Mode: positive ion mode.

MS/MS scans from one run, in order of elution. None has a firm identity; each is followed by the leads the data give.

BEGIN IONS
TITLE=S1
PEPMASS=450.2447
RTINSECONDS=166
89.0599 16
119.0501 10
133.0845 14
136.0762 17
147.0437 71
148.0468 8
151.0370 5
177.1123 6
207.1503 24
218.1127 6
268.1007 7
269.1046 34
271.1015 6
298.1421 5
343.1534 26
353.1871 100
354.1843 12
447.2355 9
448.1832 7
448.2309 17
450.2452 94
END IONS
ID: By mass alone: 136.0762 C8H10NO+, 89.0599 C4H9O2+. Commonly read as 136.0762 (tyrosine immonium), 89.0599 (polyethylene glycol unit), though other structures fit.

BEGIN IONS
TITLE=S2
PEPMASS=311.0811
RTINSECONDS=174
92.0499 20 C6H6N+
108.0447 40 C6H6NO+
109.0474 2
127.0505 3
141.0532 4
154.0611 11 C6H8N3O2+
155.0687 7
156.0114 36 C6H6NO2S+
156.0769 100 C6H10N3O2+
157.0140 2
157.0796 6
173.0584 9
218.0231 9 C6H8N3O4S+
230.0802 5
245.1035 11 C12H13N4O2+
311.0811 15 precursor
END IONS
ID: Likely Sulfadimethoxine, COc1cc(NS(=O)(=O)c2ccc(N)cc2)nc(OC)n1 (C12H14N4O4S, [M+H]+). Likely class: Benzene and substituted derivatives. Estimated probability 0.79.
Chance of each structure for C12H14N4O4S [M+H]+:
- Sulfadimethoxine, COc1cc(NS(=O)(=O)c2ccc(N)cc2)nc(OC)n1 79%
- sulphamoprine, COc1cc(OC)nc(NS(=O)(=O)c2ccc(N)cc2)n1 9%
- Sulfadoxine, COc1ncnc(NS(=O)(=O)c2ccc(N)cc2)c1OC 5%
- none of these 7%

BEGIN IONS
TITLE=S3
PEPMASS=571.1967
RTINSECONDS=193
89.0622 4
133.0863 7
137.0578 24
151.0385 100 C8H7O3+
152.0375 5
189.0481 6
189.0893 5
199.0391 6 C12H7O3+
203.0697 7 C12H11O3+
218.0814 8
231.0651 15 C13H11O4+
243.1007 16
245.0793 4
246.0807 4
257.0833 5
263.0672 4
277.0842 5
283.0982 6
291.1006 7
297.1120 11 C18H17O4+
298.1176 6
321.1119 9 C20H17O4+
323.0876 4
323.1292 7 C20H19O4+
339.1203 5
342.1080 13
343.1037 5 C15H19O9+
359.1244 4
387.1164 5
389.1376 6
421.1307 4
429.1307 8
490.0061 5
553.1835 5
569.2303 4
569.3219 9
END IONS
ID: Best ion formula, uncertain: C33H31O9+. Estimated probability 0.67.

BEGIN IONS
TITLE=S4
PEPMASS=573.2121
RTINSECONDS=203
131.0489 6 C9H7O+
137.0600 74 C8H9O2+
151.0390 100 C8H7O3+
152.0423 9
161.0606 5 C10H9O2+
163.0748 13 C10H11O2+
175.0388 9 C10H7O3+
175.0743 14
181.0657 6 C13H9O+
183.0807 10 C13H11O+
187.0761 12 C12H11O2+
189.0538 11
189.0921 6 C12H13O2+
191.0706 10 C11H11O3+
201.0910 14 C13H13O2+
202.0936 5
203.0696 7 C12H11O3+
213.0922 8 C14H13O2+
215.1074 19 C14H15O2+
217.0864 6 C13H13O3+
219.0654 16 C12H11O4+
225.0910 8 C15H13O2+
259.0962 20 C15H15O4+
297.1123 9 C18H17O4+
309.1140 11
325.1096 5
337.1430 8 C21H21O4+
343.1345 7
347.1314 6
375.1571 11
376.1605 7
385.1421 9
403.1529 13
421.1640 11 C25H25O6+
422.1681 6
431.1442 5
END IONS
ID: Best ion formula, uncertain: C33H33O9+. Estimated probability 0.75.

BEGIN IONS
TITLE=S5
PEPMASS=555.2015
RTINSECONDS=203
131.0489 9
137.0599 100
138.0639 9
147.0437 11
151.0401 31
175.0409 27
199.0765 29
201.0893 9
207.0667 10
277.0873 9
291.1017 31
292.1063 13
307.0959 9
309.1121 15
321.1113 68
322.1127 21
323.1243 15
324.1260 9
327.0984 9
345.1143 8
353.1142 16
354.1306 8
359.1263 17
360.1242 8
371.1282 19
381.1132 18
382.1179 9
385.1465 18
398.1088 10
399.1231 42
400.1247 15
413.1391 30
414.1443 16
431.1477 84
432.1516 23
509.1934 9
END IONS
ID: Likely formula C33H30O8 ([M+H]+, ion C33H31O8+).

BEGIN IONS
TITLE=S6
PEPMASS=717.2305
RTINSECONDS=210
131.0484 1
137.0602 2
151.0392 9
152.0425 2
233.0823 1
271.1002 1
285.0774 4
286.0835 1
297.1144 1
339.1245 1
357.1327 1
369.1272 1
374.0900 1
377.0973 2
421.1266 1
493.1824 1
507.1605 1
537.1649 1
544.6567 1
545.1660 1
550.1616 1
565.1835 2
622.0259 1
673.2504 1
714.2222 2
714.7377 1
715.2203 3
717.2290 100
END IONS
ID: Composition C40H38NaO11+; not identified further. Another ion of the same compound would help confirm this.

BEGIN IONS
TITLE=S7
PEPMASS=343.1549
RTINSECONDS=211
117.0712 2
123.0449 3
131.0861 14 C10H11+
137.0602 29 C8H9O2+
144.0564 3
145.0655 4
151.0399 100 C8H7O3+
152.0449 6
153.0540 2
159.0809 30 C11H11O+
160.0841 5
161.0621 3
162.0679 5
169.0719 2
174.0652 2
175.0744 2
177.0909 4 C11H13O2+
187.0772 4
189.0551 2
191.0709 3
191.1060 13 C12H15O2+
201.0910 4
204.0775 23 C12H12O3+•
205.0847 4
206.0924 4
219.1040 8
233.0954 7
240.2324 17
261.0888 5
263.0780 2
271.0967 2
278.0974 3
293.1175 5 C19H17O3+
295.0990 8
310.1175 8
325.1462 4
END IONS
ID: Likely formula C20H22O5 ([M+H]+, ion C20H23O5+). Estimated probability 0.84.
Chance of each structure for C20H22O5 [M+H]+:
- COc1cc(C2OC(c3ccc(O)c(OC)c3)C(C)=C2C)ccc1O 18%
- none of these 82%

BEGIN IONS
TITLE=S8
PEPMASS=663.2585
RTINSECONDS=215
137.0599 100 C8H9O2+
138.0636 11
151.0391 64 C8H7O3+
152.0410 6
153.0541 7 C8H9O3+
163.0749 8 C10H11O2+
175.0761 12 C11H11O2+
187.0756 6 C12H11O2+
191.0702 25 C11H11O3+
201.0904 8 C13H13O2+
259.0961 12 C15H15O4+
265.0863 5 C17H13O3+
277.0880 7
291.1023 13 C19H15O3+
297.1122 68 C18H17O4+
298.1155 12
303.1013 8 C20H15O3+
307.0959 7
309.1127 12 C19H17O4+
317.1168 9 C21H17O3+
321.1125 23 C20H17O4+
323.1257 13
333.1111 9
335.1271 17
336.1277 4
337.1412 5
347.1273 14 C22H19O4+
348.1318 5
349.1423 12
359.1288 7 C23H19O4+
483.1795 14 C30H27O6+
484.1821 4
511.2111 8 C32H31O6+
521.1932 7
539.2065 7 C33H31O7+
663.2573 6 precursor
END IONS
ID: Best ion formula, uncertain: C40H39O9+. Estimated probability 0.59.

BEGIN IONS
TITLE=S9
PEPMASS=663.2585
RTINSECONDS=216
137.0599 100 C8H9O2+
138.0637 9
151.0390 66 C8H7O3+
151.0750 5 C9H11O2+
152.0424 6
153.0538 5
163.0753 5 C10H11O2+
175.0758 9 C11H11O2+
187.0747 7 C12H11O2+
191.0700 16 C11H11O3+
201.0918 6 C13H13O2+
213.0911 4 C14H13O2+
259.0962 10 C15H15O4+
265.0853 5
277.0853 5
291.1017 9 C19H15O3+
297.1126 62 C18H17O4+
298.1151 15
303.1018 9 C20H15O3+
307.0964 9 C19H15O4+
309.1125 10 C19H17O4+
317.1179 7 C21H17O3+
321.1131 16 C20H17O4+
323.1278 11 C20H19O4+
333.1118 8 C21H17O4+
335.1281 18 C21H19O4+
337.1422 5
339.1232 5 C20H19O5+
347.1268 12
349.1427 9
359.1284 7 C23H19O4+
483.1802 13 C30H27O6+
511.2103 5
521.1979 5 C33H29O6+
539.2083 6 C33H31O7+
663.2570 5 precursor
END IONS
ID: Best ion formula, uncertain: C40H39O9+. Estimated probability 0.59.

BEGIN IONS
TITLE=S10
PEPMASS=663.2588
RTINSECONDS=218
131.0493 5 C9H7O+
137.0598 100 C8H9O2+
138.0633 9
151.0391 64 C8H7O3+
151.0756 7 C9H11O2+
152.0425 5
153.0542 5 C8H9O3+
163.0752 7 C10H11O2+
175.0756 8 C11H11O2+
187.0757 7 C12H11O2+
191.0708 19 C11H11O3+
201.0915 7 C13H13O2+
259.0959 10 C15H15O4+
277.0852 5
291.1022 8 C19H15O3+
297.1126 62 C18H17O4+
298.1160 11
303.1004 8
307.0976 8 C19H15O4+
309.1126 9 C19H17O4+
317.1174 9 C21H17O3+
321.1123 19 C20H17O4+
322.1176 4
323.1273 12 C20H19O4+
333.1126 8 C21H17O4+
335.1284 16 C21H19O4+
347.1272 11
349.1448 11 C22H21O4+
359.1289 9 C23H19O4+
361.1425 4
387.1595 4 C25H23O4+
483.1806 9 C30H27O6+
484.1859 4
511.2112 5 C32H31O6+
521.1974 4 C33H29O6+
539.2062 5 C33H31O7+
END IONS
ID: Best ion formula, uncertain: C40H39O9+. Estimated probability 0.59.

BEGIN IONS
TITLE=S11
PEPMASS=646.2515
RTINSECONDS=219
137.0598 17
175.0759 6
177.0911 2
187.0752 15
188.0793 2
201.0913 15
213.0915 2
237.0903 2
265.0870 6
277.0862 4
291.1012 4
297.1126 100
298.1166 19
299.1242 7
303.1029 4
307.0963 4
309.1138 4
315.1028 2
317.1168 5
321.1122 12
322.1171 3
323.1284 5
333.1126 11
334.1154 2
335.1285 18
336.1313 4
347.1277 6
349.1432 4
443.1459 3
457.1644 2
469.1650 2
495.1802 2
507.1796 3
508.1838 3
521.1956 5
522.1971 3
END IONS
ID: Unassigned.

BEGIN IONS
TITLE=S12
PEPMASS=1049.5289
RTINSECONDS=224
121.0276 1 C7H5O2+
123.0442 1 C7H7O2+
126.0538 1
137.0597 1 C8H9O2+
138.0551 4
144.0670 1
147.0647 2 C6H11O4+
151.0396 22 C8H7O3+
152.0439 3
163.0810 1
168.0640 2
183.1529 1
186.0754 1
204.0864 4
233.0812 1 C13H13O4+
259.0962 4 C15H15O4+
274.0947 1
284.1628 2
297.1039 3
309.1137 2
316.1478 1
321.1141 2
325.1105 2 C10H22NaO10+
340.1267 1
353.1046 1
366.1404 3 C29H18+•
367.1266 1
371.1298 1
391.1581 1 C15H28NaO10+
703.2508 4
704.2611 3
1031.3540 1
1046.5076 1
1047.4247 1
1049.5264 100 precursor
END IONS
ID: Likely formula C52H82O20 ([M+Na]+, ion C52H82NaO20+). Another ion of the same compound would help confirm this. Estimated probability 0.89.

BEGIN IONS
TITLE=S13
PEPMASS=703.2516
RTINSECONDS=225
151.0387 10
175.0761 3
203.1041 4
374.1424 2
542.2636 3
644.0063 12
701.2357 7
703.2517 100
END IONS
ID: Best ion formula, uncertain: C40H40NaO10+. This scan alone may not settle the call.

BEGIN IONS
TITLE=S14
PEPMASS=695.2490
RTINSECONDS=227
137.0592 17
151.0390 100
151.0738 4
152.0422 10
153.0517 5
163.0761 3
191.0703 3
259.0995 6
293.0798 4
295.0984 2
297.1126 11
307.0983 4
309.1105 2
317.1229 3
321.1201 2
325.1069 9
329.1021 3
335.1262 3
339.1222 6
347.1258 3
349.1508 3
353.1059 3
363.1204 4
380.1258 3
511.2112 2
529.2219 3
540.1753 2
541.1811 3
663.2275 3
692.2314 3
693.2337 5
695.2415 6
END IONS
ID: Candidate ion formulas, none certain: C35H44N4O5PS2+ (97% of fragment height).

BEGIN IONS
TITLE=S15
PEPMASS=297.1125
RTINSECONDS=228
145.1008 10 C11H13+
165.0713 7
177.0701 20 C14H9+
194.0735 20 C14H10O+•
195.0769 7
204.0557 4
205.0642 39 C15H9O+
206.0704 11
211.0735 17
219.0790 5
221.0617 9
222.0680 45 C15H10O2+•
223.0725 10
226.0993 6
233.0593 37 C16H9O2+
234.0654 15
235.0751 6 C16H11O2+
236.0931 5
237.0917 77 C16H13O2+
238.0925 8
239.0709 24 C15H11O3+
247.0770 5
248.0827 5
249.0498 5
250.0636 34 C16H10O3+•
251.0703 18 C16H11O3+
253.0867 18 C16H13O3+
254.0922 11
265.0875 51
266.0916 17
267.0668 32
268.0705 6
281.0818 5 C17H13O4+
282.0882 67 C17H14O4+•
283.0942 9
297.1118 100 precursor
END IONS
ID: Likely formula C18H16O4 ([M+H]+, ion C18H17O4+). Estimated probability 0.78.
Chance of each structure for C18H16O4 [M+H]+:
- 5-(4-hydroxy-3-methoxyphenyl)-3-methoxynaphthalen-2-ol, COc1cc(-c2cccc3cc(O)c(OC)cc23)ccc1O 37%
- Dehydroxymethylailanthoidol, C=Cc1cc(OC)c2oc(-c3ccc(O)c(OC)c3)cc2c1 11%
- 8-(4-hydroxy-3-methoxyphenyl)-3-methoxynaphthalen-2-ol, COc1cc(-c2cccc3cc(OC)c(O)cc23)ccc1O 9%
- COc1ccc(C=Cc2cc(OC)c3ccoc3c2)cc1O 5%
- COc1ccc(C=Cc2cc(OC)c3occc3c2)cc1O 5%
- none of these 33%

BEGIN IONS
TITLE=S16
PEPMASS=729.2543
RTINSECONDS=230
108.0201 3
137.0592 13 C8H9O2+
147.0450 5 C9H7O2+
151.0391 100 C8H7O3+
152.0419 12
163.0382 3
173.0224 2
233.0824 3
259.0991 4
297.1122 5 C18H17O4+
307.0982 3
321.1133 4 C20H17O4+
345.1073 3
365.1291 3
369.1171 3
393.1366 3
394.1417 3
395.1395 3
499.1731 3
559.1857 2
570.1857 3
627.1515 3
726.3041 3
727.3001 5
END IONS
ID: Likely formula C40H40O13 ([M+H]+, ion C40H41O13+). Estimated probability 0.85.
